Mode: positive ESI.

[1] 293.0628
85.0290 / 18, 124.0479 / 21, 173.0211 / 38 C8H6NaO3+ loss of C4H8O4, 194.0531 / 23, 205.0474 / 29, 208.0687 / 28, 217.0471 / 21, 226.0799 / 24, 233.0420 / 199 C10H10NaO5+ loss of C2H4O2, 237.0734 / 48 C10H14NaO5+ loss of C2O2, 261.0368 / 168 C11H10NaO6+ loss of CH4O, 265.0680 / 189 C11H14NaO6+ loss of CO, 275.0523 / 729 C12H12NaO6+ loss of H2O, 293.0629 / 999 precursor
Best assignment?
Likely formula C12H14O7 ([M+Na]+, ion C12H14NaO7+). RT 186 s.

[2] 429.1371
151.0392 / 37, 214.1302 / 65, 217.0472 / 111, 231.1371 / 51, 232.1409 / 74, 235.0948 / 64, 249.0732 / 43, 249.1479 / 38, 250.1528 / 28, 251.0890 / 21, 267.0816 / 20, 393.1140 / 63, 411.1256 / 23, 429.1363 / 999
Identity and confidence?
Unassigned. RT 187 s.

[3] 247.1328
157.1010 / 53 C12H13+ loss of C3H6O3, 173.1323 / 55 C13H17+ loss of C2H2O3, 183.1167 / 72 C14H15+ loss of CH2O2 + H2O, 185.0959 / 127 C13H13O+ loss of C2H6O2, 186.1037 / 289 C13H14O+•, 187.1115 / 85 C13H15O+ loss of C2H4O2, 193.1010 / 67 C15H13+ loss of 3 H2O, 196.0880 / 152 C14H12O+•, 199.1115 / 165 C14H15O+ loss of CH4O2, 201.1271 / 51 C14H17O+ loss of CH2O2, 211.1114 / 999 C15H15O+ loss of 2 H2O, 217.1219 / 68 C14H17O2+ loss of CH2O, 229.1220 / 109 C15H17O2+ loss of H2O, 247.1324 / 48 precursor
Annotation?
Likely formula C15H18O3 ([M+H]+, ion C15H19O3+). RT 188 s.
Possible structures (probability): Irofulven, CC1=C(CO)C2=C(C)C3(CC3)C(C)(O)C(=O)C2=C1 as [M+H]+ (0.47); Cc1cc2c(c(C)c1CCO)C(=O)C(C)(CO)C2O as [M+H-H2O]+ (0.07); CC1=C(CO)C=C2C(=O)C(C)(O)C3(CC3)C(C)=C21 as [M+H]+ (0.04); something else (0.42)

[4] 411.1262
85.0289 / 108 C4H5O2+, 159.1167 / 117 C12H15+, 161.0959 / 148 C11H13O+, 173.0960 / 106 C12H13O+, 174.1039 / 128 C12H14O+•, 189.1273 / 999 C13H17O+, 201.1273 / 162 C14H17O+, 203.0523 / 95 C6H12NaO6+, 213.1273 / 187 C15H17O+ loss of C2H7NaO9, 219.1378 / 109 C14H19O2+ loss of C3H5NaO8, 231.0627 / 225 C11H12NaO4+ loss of C6H12O6, 231.1377 / 170 C15H19O2+ loss of C2H5NaO8, 249.1482 / 445 C15H21O3+ loss of C2H3NaO7, 411.1256 / 92 precursor
Best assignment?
Likely formula C17H24O10 ([M+Na]+, ion C17H24NaO10+). RT 188 s.

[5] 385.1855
97.0288 / 231 C5H5O2+, 105.0703 / 69 C8H9+, 107.0859 / 76 C8H11+, 119.0858 / 61 C9H11+, 123.0805 / 238 C8H11O+, 147.1166 / 71 C11H15+, 149.0960 / 197 C10H13O+, 151.0753 / 200 C9H11O2+, 161.1324 / 172 C12H17+, 165.1273 / 107 C11H17O+, 171.1167 / 94 C13H15+, 189.1273 / 759 C13H17O+ loss of C6H12O7, 207.1378 / 999 C13H19O2+ loss of C6H10O6, 225.1478 / 86
What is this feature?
Likely formula C19H28O8 ([M+H]+, ion C19H29O8+). RT 190 s.

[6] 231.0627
105.0702 / 35, 143.0854 / 22, 157.1010 / 58, 167.0965 / 21, 170.1092 / 31, 171.1167 / 21, 185.1327 / 59, 198.1039 / 81, 199.0366 / 999 C10H8NaO3+ loss of CH4O, 201.1286 / 44, 203.0680 / 159 C10H12NaO3+ loss of CO, 213.0522 / 298 C11H10NaO3+ loss of H2O, 213.1273 / 327, 231.0627 / 708 precursor
Which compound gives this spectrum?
Likely formula C11H12O4 ([M+Na]+, ion C11H12NaO4+). A better scan would help confirm this. RT 196 s.

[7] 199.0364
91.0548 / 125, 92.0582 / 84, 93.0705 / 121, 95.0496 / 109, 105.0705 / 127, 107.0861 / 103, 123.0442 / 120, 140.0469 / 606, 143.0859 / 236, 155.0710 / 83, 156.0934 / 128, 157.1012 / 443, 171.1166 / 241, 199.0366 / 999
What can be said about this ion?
Tentative composition C10H8NaO3+. Possibly formed in the source. RT 197 s.

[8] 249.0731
191.0701 / 21, 199.0365 / 552, 203.0677 / 97 C10H12NaO3+ loss of CH2O2, 213.0522 / 96, 231.0627 / 999 C11H12NaO4+ loss of H2O, 249.0731 / 172 precursor
Which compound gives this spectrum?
Tentatively Genipin, COC(=O)C1=COC(O)C2C(CO)=CCC12 (C11H14O5, [M+Na]+). Class: Prenol lipids. RT 200 s.
Possible structures for C11H14O5 [M+Na]+ (probability): Genipin, COC(=O)C1=COC(O)C2C(CO)=CCC12 (0.58); COC(=O)C1=C2CCC(C)=C2C(O)OC1O (0.07); something else (0.35)

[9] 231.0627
170.1085 / 25, 185.1324 / 70, 199.0366 / 999 C10H8NaO3+ loss of CH4O, 203.0674 / 186 C10H12NaO3+ loss of CO, 213.0522 / 262 C11H10NaO3+ loss of H2O, 213.1270 / 177, 231.0626 / 726 precursor
Annotation?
Tentative composition C11H12NaO4+. RT 201 s.

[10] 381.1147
104.9927 / 34, 105.0699 / 18, 143.0467 / 999 C8H8NaO+, 149.0598 / 19, 159.1171 / 18, 173.1327 / 22, 177.0546 / 28, 199.0367 / 25, 201.1636 / 52, 219.0627 / 633 C10H12NaO4+ loss of C6H10O5, 219.1742 / 27, 231.0628 / 60 C11H12NaO4+ loss of C5H10O5, 255.1203 / 27, 381.1157 / 277 precursor
Identity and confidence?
Likely formula C16H22O9 ([M+Na]+, ion C16H22NaO9+). RT 204 s.

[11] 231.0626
143.0855 / 28, 157.1014 / 37, 170.1086 / 32, 171.0803 / 26, 185.1322 / 66, 188.1198 / 47, 198.1041 / 66, 199.0366 / 999 C10H8NaO3+ loss of CH4O, 201.1274 / 54, 203.0678 / 169 C10H12NaO3+ loss of CO, 203.1426 / 55, 213.0522 / 306 C11H10NaO3+ loss of H2O, 213.1275 / 237, 231.0628 / 889 precursor
Annotation?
Likely formula C11H12O4 ([M+Na]+, ion C11H12NaO4+). A better scan would help confirm this. RT 206 s.

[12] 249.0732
157.1011 / 18, 185.1323 / 27, 198.1034 / 23, 199.0365 / 506, 201.1275 / 31, 203.0679 / 93 C10H12NaO3+ loss of CH2O2, 213.0521 / 92, 213.1273 / 92, 231.0627 / 999 C11H12NaO4+ loss of H2O, 231.1378 / 55, 249.0732 / 165 precursor
What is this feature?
Tentatively Genipin, COC(=O)C1=COC(O)C2C(CO)=CCC12 (C11H14O5, [M+Na]+). Class: Prenol lipids. RT 206 s.
Possible structures for C11H14O5 [M+Na]+ (probability): Genipin, COC(=O)C1=COC(O)C2C(CO)=CCC12 (0.58); COC(=O)C1=C2CCC(C)=C2C(O)OC1O (0.07); something else (0.35)

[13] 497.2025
85.0289 / 109 C4H5O2+, 145.1011 / 163 C11H13+, 173.0961 / 159 C12H13O+, 173.1324 / 167 C13H17+, 185.1326 / 124 C14H17+, 187.1121 / 121 C13H15O+, 187.1479 / 227 C14H19+, 201.1274 / 774 C14H17O+, 213.1272 / 350 C15H17O+, 215.1430 / 999 C15H19O+, 231.1378 / 468 C15H19O2+, 249.1483 / 348 C15H21O3+, 273.0707 / 542, 497.1991 / 114 precursor
Identity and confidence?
Likely formula C24H32O11 ([M+H]+, ion C24H33O11+). RT 209 s.

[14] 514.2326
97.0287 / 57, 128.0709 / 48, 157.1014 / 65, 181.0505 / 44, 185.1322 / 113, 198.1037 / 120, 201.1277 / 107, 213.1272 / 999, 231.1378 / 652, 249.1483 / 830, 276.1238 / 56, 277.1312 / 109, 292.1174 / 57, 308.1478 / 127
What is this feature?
By mass alone: 157.1014 C12H13+, 97.0287 C5H5O2+. RT 211 s.

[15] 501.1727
85.0289 / 31, 97.0291 / 26, 121.1014 / 24, 159.1173 / 27, 199.1484 / 27, 211.0351 / 50, 217.1583 / 64 C15H21O+, 235.1699 / 82 C15H23O2+, 241.0441 / 76, 243.0605 / 28, 255.0604 / 150, 273.0707 / 999, 451.0996 / 26, 483.1272 / 25
What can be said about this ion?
Tentative composition C24H30NaO10+. Another ion of the same compound would help confirm this. RT 211 s.

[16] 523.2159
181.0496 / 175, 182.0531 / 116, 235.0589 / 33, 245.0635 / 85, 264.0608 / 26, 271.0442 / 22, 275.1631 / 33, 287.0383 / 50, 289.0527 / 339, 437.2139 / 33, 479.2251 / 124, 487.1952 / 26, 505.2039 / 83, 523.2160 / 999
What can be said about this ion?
Likely formula C24H36O11 ([M+Na]+, ion C24H36NaO11+). RT 212 s.

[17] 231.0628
81.0340 / 20, 85.0289 / 20, 157.1016 / 20, 170.1096 / 24, 185.1320 / 37, 188.1192 / 38, 198.1035 / 32, 199.0364 / 999 C10H8NaO3+ loss of CH4O, 201.1269 / 32, 203.0678 / 147 C10H12NaO3+ loss of CO, 203.1433 / 46, 213.0521 / 301 C11H10NaO3+ loss of H2O, 213.1272 / 142, 231.0627 / 779 precursor
What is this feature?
Tentative composition C11H12NaO4+. RT 212 s.

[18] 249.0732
189.1274 / 18, 199.0365 / 507, 201.1276 / 11, 203.0677 / 94 C10H12NaO3+ loss of CH2O2, 213.0520 / 96, 213.1274 / 17, 231.0626 / 999 C11H12NaO4+ loss of H2O, 231.1364 / 15, 249.0731 / 181 precursor
What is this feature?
Ion formula C11H14NaO5+; adduct and structure open. Class: Prenol lipids. RT 212 s.

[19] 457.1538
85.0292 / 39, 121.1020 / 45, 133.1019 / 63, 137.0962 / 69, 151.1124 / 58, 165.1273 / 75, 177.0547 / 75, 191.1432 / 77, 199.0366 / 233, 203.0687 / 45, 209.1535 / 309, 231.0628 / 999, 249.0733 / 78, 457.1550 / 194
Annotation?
By mass alone: 165.1273 C11H17O+, 151.1124 C10H15O+, 137.0962 C9H13O+, 133.1019 C10H13+. RT 217 s.

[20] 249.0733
81.0705 / 17, 131.0855 / 14, 157.1006 / 11, 173.1322 / 21, 185.1326 / 25, 199.0365 / 519, 201.1273 / 99, 203.0677 / 109 C10H12NaO3+ loss of CH2O2, 203.1429 / 16, 213.0521 / 96, 213.1272 / 26, 231.0626 / 999 C11H12NaO4+ loss of H2O, 231.1373 / 35, 249.0731 / 189 precursor
What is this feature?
Tentatively Genipin, COC(=O)C1=COC(O)C2C(CO)=CCC12 (C11H14O5, [M+Na]+). Class: Prenol lipids. RT 218 s.
Possible structures for C11H14O5 [M+Na]+ (probability): Genipin, COC(=O)C1=COC(O)C2C(CO)=CCC12 (0.58); COC(=O)C1=C2CCC(C)=C2C(O)OC1O (0.07); something else (0.35)

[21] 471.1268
163.0387 / 256 C9H7O3+, 198.0284 / 432 C10H7NaO3+•, 199.0364 / 187 C10H8NaO3+, 202.0597 / 265 C10H11NaO3+•, 214.1304 / 195, 230.0549 / 325 C11H11NaO4+•, 231.0627 / 276 C11H12NaO4+, 232.1409 / 271, 245.0419 / 241 C11H10NaO5+, 248.0653 / 449 C11H13NaO5+•, 421.0886 / 674, 425.1204 / 430, 453.1150 / 999, 471.1266 / 945 precursor
Which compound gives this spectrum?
Likely formula C22H24O10 ([M+Na]+, ion C22H24NaO10+). RT 218 s.

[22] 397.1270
159.0443 / 106 C10H7O2+, 189.0545 / 999 C11H9O3+, 190.0621 / 154 C11H10O3+•, 191.0701 / 308 C11H11O3+, 203.0699 / 150 C12H11O3+ loss of C10H10O4, 235.1690 / 109, 259.0767 / 109 C18H11O2+ loss of C4H10O5, 277.0864 / 173 C18H13O3+ loss of C4H8O4, 287.0703 / 137 C19H11O3+ loss of C3H10O4, 305.0809 / 214 C19H13O4+ loss of C3H8O3, 319.0962 / 294, 333.0754 / 144, 347.0908 / 242, 365.1013 / 435
What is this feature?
Likely formula C22H20O7 ([M+H]+, ion C22H21O7+). RT 221 s.
Possible structures for C22H20O7 [M+H]+ (probability): Preussomerin YT2, COC1CCC23Oc4cccc5c4C(Oc4ccc(O)c1c42)(O3)C(OC)CC5=O (0.23); COc1cccc2c1C(=O)CC(OC)C21OC2c3c1ccc(O)c3C(O)C1OC21 (0.05); something else (0.72)

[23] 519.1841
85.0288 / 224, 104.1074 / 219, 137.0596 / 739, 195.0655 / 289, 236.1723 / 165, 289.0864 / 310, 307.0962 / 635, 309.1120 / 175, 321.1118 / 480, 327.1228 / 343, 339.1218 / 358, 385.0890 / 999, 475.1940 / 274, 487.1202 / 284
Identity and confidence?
Tentative composition C26H31O11+. A better scan would help confirm this. RT 224 s.

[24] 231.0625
85.0288 / 43 C4H5O2+ loss of C7H7NaO2, 170.1080 / 18, 173.1322 / 28, 185.1324 / 46, 187.1116 / 56, 187.1471 / 23, 198.1039 / 31, 199.0365 / 999 C10H8NaO3+ loss of CH4O, 200.1195 / 27, 201.1279 / 37, 203.0682 / 189 C10H12NaO3+ loss of CO, 213.0523 / 336 C11H10NaO3+ loss of H2O, 213.1275 / 119, 231.0627 / 898 precursor
Best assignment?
Tentative composition C11H12NaO4+. RT 224 s.

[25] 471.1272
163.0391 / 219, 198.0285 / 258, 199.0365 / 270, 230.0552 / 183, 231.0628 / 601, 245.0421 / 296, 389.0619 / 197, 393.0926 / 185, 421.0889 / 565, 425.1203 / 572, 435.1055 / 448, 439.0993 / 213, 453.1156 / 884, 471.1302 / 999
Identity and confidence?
Not annotated. RT 228 s.

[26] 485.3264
95.0861 / 361 C7H11+, 107.0858 / 308 C8H11+, 119.0857 / 411 C9H11+, 133.1011 / 359 C10H13+, 145.1010 / 421 C11H13+, 159.1170 / 430 C12H15+, 173.1326 / 260 C13H17+, 187.1479 / 999 C14H19+, 199.1483 / 253 C15H19+, 201.1637 / 868 C15H21+, 203.1430 / 520 C14H19O+, 219.1741 / 542 C15H23O+, 229.0479 / 250, 261.0734 / 482
Annotation?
Likely formula C30H44O5 ([M+H]+, ion C30H45O5+). Class: Prenol lipids. RT 228 s.

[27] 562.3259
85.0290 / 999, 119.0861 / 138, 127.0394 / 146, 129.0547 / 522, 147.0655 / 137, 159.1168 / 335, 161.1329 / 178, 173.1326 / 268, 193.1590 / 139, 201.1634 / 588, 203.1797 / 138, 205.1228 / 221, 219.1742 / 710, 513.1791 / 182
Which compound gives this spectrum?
By mass alone: 173.1326 C13H17+, 161.1329 C12H17+, 159.1168 C12H15+, 147.0655 C6H11O4+, 129.0547 C6H9O3+, 127.0394 C6H7O3+, 119.0861 C9H11+, 85.0290 C4H5O2+. RT 229 s.

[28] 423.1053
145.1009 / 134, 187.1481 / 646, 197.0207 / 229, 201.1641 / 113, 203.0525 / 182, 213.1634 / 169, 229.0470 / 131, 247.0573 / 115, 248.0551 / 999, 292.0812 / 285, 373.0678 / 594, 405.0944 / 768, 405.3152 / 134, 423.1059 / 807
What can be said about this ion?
Likely formula C21H20O8 ([M+Na]+, ion C21H20NaO8+). RT 230 s.

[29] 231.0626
83.0497 / 30, 85.0288 / 45 C4H5O2+ loss of C7H7NaO2, 119.0860 / 27, 155.0854 / 32, 157.1016 / 45, 170.1091 / 55, 171.1167 / 35, 185.1326 / 86, 198.1035 / 118, 199.0364 / 999 C10H8NaO3+ loss of CH4O, 203.0679 / 155 C10H12NaO3+ loss of CO, 213.0520 / 309 C11H10NaO3+ loss of H2O, 213.1273 / 482, 231.0627 / 905 precursor
Identity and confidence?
Likely formula C11H12O4 ([M+Na]+, ion C11H12NaO4+). A better scan would help confirm this. RT 230 s.

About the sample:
Organism or sample type: Stachytarpheta cayennensis
MS platform: Q Exactive
This injection: latitude and longitude as deposited: 21.63 N, 158.04 W; material: plant; method: C18 reverse phase, positive mode, Q Exactive; extract: methanol-water (4:1)
Study: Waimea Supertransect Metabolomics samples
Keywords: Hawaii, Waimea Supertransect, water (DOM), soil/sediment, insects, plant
